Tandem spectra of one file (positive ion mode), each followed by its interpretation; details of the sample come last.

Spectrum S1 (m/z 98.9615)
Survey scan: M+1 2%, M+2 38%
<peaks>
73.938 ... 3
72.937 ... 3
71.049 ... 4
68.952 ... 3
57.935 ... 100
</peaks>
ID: Reads as inorganic or metal-containing ion. Confidence 0.80. Retention 9.0 min. CE 40.

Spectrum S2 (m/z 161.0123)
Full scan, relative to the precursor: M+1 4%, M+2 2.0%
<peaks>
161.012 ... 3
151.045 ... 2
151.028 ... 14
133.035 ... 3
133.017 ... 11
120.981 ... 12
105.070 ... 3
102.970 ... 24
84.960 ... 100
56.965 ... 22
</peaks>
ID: Probably not a sample metabolite as such: calcium adduct ion, CaC4H9O4+. Confidence 0.79. Retention 9.0 min. CE 40.

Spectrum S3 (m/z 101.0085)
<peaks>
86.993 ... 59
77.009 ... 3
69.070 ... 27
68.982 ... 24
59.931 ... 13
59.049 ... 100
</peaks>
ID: Probably not a sample metabolite as such: magnesium adduct ion, MgC2H5O3+. Confidence 0.75. The spectrum may be mixed. Retention 9.0 min. CE 40.

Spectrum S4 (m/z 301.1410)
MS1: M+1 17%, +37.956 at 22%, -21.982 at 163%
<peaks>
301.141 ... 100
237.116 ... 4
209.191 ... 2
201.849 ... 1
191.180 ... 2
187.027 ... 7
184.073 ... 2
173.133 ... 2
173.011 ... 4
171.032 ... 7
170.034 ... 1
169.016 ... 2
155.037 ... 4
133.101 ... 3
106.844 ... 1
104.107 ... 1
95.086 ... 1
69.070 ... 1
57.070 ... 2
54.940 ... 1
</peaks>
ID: Not annotated. Retention 9.0 min. CE 40.

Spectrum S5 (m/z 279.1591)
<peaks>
251.070 ... 32
240.100 ... 4
233.060 ... 5
223.076 ... 33
219.057 ... 4
205.076 ... 3
205.065 ... 4
195.081 ... 22 = C14H11O+ loss of C2H12O3
194.073 ... 3
184.074 ... 3
179.086 ... 5 = C14H11+
178.078 ... 12 = C14H10+•
177.070 ... 8 = C14H9+
167.086 ... 33 = C13H11+
165.070 ... 5 = C13H9+
152.062 ... 5
149.024 ... 100 = C8H5O3+
125.000 ... 2
121.029 ... 4
109.101 ... 3
105.034 ... 2
95.086 ... 5 = C7H11+
86.097 ... 2
81.070 ... 5 = C6H9+
67.054 ... 5 = C5H7+
57.070 ... 5 = C4H9+
</peaks>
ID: Ion C16H23O4+, likely [M+H]+ of C16H22O4; structure open. Confidence 1.00. The spectrum may be mixed. Retention 9.0 min. CE 40.
Ranked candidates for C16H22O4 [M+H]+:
Dibutyl phthalate, CCCCOC(=O)c1ccccc1C(=O)OCCCC: 20%
Diisobutyl phthalate, CC(C)COC(=O)c1ccccc1C(=O)OCC(C)C: 11%
di-sec-butyl phthalate, CCC(C)OC(=O)c1ccccc1C(=O)OC(C)CC: 9%
Dibutyl terephthalate, CCCCOC(=O)c1ccc(C(=O)OCCCC)cc1: 3%
something else: 57%

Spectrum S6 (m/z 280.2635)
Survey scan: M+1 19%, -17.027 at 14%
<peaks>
280.264 ... 100 = C18H34NO+ precursor
263.237 ... 97 = C18H31O+ loss of NH3
252.074 ... 22
245.227 ... 80 = C18H29+ loss of H2O + NH3
224.079 ... 22
196.084 ... 15
175.148 ... 14
168.089 ... 20
165.164 ... 13 = C12H21+
163.148 ... 13 = C12H19+
161.133 ... 14
150.027 ... 37
149.133 ... 15 = C11H17+
149.024 ... 43
147.117 ... 23 = C11H15+
135.117 ... 18 = C10H15+
133.101 ... 28 = C10H13+
123.117 ... 27 = C9H15+
121.101 ... 20 = C9H13+
119.086 ... 16 = C9H11+
114.092 ... 14 = C6H12NO+
109.101 ... 56 = C8H13+
107.086 ... 22 = C8H11+
105.070 ... 17 = C8H9+
100.076 ... 16 = C5H10NO+
97.101 ... 33 = C7H13+
95.086 ... 97 = C7H11+
93.070 ... 22 = C7H9+
91.054 ... 20 = C7H7+
83.086 ... 51 = C6H11+
81.070 ... 89 = C6H9+
79.054 ... 18 = C6H7+
69.070 ... 66 = C5H9+
67.054 ... 58 = C5H7+
57.070 ... 19 = C4H9+
55.055 ... 34 = C4H7+
</peaks>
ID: Ion formula C18H34NO+; adduct and structure open. Class: Fatty Acyls. Confidence 1.00. Retention 9.0 min. CE 40.

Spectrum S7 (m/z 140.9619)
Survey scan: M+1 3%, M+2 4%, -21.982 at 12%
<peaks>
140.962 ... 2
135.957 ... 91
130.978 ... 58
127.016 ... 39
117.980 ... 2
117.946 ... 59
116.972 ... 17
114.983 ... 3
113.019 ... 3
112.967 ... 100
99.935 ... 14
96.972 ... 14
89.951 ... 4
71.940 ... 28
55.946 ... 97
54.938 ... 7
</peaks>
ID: Reads as inorganic or metal-containing ion. Confidence 0.80. Retention 9.0 min. CE 40.

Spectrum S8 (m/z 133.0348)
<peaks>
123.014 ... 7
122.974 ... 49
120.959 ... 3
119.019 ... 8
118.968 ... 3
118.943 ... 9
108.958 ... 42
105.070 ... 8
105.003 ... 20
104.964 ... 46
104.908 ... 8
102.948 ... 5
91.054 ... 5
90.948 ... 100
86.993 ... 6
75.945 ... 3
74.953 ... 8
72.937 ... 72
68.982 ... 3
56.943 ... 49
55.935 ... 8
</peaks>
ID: Reads as inorganic or metal-containing ion. Confidence 0.80. The spectrum may be mixed. Retention 9.0 min. CE 40.

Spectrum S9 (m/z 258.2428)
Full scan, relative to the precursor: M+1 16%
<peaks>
258.243 ... 100 = C15H32NO2+ precursor
230.248 ... 1
198.222 ... 44 = C13H28N+ loss of C2H4O2
90.055 ... 1
71.086 ... 1
57.070 ... 3 = C4H9+
</peaks>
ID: Tentatively 3-(dodecylamino)propanoic acid, CCCCCCCCCCCCNCCC(=O)O or a related isomer (C15H31NO2, [M+H]+). Confidence 0.52. Retention 9.1 min. CE 40.
Ranked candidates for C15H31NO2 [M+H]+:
3-(dodecylamino)propanoic acid, CCCCCCCCCCCCNCCC(=O)O: 52%
something else: 48%

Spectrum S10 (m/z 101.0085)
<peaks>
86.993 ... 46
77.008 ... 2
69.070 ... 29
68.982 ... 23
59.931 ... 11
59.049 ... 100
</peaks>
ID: Probably not a sample metabolite as such: magnesium adduct ion, MgC2H5O3+. This scan alone may not settle the call. Confidence 0.74. The spectrum may be mixed. Retention 9.1 min. CE 40.

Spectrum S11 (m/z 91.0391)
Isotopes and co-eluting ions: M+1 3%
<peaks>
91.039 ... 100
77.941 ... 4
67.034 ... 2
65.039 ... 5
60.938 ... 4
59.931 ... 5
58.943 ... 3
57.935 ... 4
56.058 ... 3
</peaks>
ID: Ion formula probably C3H7O3+. This scan alone may not settle the call. Retention 9.1 min. CE 40.

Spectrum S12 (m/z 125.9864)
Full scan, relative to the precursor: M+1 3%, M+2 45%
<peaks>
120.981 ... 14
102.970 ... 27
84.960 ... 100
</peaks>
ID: Probably not a sample metabolite as such: calcium adduct ion, CaC3H4NO2+. Confidence 0.65. Retention 9.1 min. CE 40.

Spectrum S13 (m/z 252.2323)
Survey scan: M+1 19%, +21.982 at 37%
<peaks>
252.232 ... 100 = C16H30NO+ precursor
235.206 ... 76 = C16H27O+ loss of NH3
217.195 ... 65 = C16H25+ loss of H2O + NH3
175.148 ... 7 = C13H19+ loss of C3H11NO
161.133 ... 15
156.139 ... 6 = C9H18NO+ loss of C7H12
151.148 ... 17 = C11H19+
149.133 ... 6 = C11H17+
147.117 ... 13
137.133 ... 22 = C10H17+
135.117 ... 19 = C10H15+
133.101 ... 16 = C10H13+
128.107 ... 11 = C7H14NO+
123.117 ... 22 = C9H15+
121.101 ... 18 = C9H13+
119.086 ... 10 = C9H11+
114.092 ... 11 = C6H12NO+
111.081 ... 7 = C7H11O+
109.101 ... 32 = C8H13+
107.086 ... 11 = C8H11+
105.070 ... 8 = C8H9+
100.076 ... 10 = C5H10NO+
97.101 ... 19 = C7H13+
97.065 ... 7 = C6H9O+
95.086 ... 54 = C7H11+
93.070 ... 13 = C7H9+
91.054 ... 8 = C7H7+
86.060 ... 7 = C4H8NO+
83.086 ... 28 = C6H11+
81.070 ... 54 = C6H9+
79.054 ... 9 = C6H7+
71.086 ... 6 = C5H11+
69.070 ... 43 = C5H9+
67.054 ... 32 = C5H7+
57.070 ... 8 = C4H9+
55.055 ... 24 = C4H7+
</peaks>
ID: A weak lead: FA 16:2 amide, C16H29NO, [M+H]+. Confidence 0.54. Retention 9.1 min. CE 40.

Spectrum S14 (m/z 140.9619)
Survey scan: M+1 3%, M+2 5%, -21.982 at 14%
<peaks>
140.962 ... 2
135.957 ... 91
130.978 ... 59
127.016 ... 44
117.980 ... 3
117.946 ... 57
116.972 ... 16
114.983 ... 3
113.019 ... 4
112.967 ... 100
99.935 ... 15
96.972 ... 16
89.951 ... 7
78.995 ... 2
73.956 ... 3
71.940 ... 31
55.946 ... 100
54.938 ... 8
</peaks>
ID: Reads as inorganic or metal-containing ion. Confidence 0.80. Retention 9.1 min. CE 40.

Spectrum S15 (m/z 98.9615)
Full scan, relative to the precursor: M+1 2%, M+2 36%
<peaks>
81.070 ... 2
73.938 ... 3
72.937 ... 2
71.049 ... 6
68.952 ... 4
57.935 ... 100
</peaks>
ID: Reads as inorganic or metal-containing ion. Confidence 0.80. Retention 9.1 min. CE 40.

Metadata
Organism: Mus musculus
Instrument: Thermo Q Exactive HF hybrid Orbitrap
Sample metadata: material: brown adipose tissue; genotype: wild type; time: 2 days; method: positive mode, BEH C18; treatment: cold exposure 4 C
Project: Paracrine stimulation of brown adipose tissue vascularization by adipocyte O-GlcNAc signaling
